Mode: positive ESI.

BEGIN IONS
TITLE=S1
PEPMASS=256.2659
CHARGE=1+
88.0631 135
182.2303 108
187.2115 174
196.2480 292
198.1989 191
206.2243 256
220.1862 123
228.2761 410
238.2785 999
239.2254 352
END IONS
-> Ion formula probably C16H34NO+. May be an in-source fragment. Some main peaks are unassigned, so the spectrum may be mixed. Elutes at 88.2 min.

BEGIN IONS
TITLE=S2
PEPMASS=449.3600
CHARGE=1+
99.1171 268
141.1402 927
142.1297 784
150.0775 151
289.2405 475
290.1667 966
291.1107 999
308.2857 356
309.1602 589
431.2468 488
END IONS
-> By mass alone: 150.0775 C5H12NO4+, 141.1402 C8H17N2+, 99.1171 C7H15+. Elutes at 89.5 min.

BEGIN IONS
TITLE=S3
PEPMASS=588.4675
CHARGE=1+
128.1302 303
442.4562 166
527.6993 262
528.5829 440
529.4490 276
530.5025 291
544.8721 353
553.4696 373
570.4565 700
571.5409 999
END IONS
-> Ion formula probably C36H62NO5+. Some main peaks are unassigned, so the spectrum may be mixed. Elutes at 89.6 min.

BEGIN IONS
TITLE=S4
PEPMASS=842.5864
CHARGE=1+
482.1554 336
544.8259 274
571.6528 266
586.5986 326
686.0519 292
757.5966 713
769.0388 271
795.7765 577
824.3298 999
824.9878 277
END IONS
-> Ion formula probably C50H76N5O6+. This ion alone may not settle the call. Some main peaks are unassigned, so the spectrum may be mixed. Elutes at 89.9 min.

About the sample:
Species: Mus musculus
MS platform: LTQ Orbitrap Velos
Preparation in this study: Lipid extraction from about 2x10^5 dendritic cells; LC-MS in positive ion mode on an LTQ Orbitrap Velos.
Treatment: West Nile virus wild type (WNV-NY)
Method: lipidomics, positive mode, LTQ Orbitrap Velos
Material: dendritic cells
Time: 24 h
Dataset: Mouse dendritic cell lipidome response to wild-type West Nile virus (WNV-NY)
Keywords: omics, proteomics, West Nile virus
MassIVE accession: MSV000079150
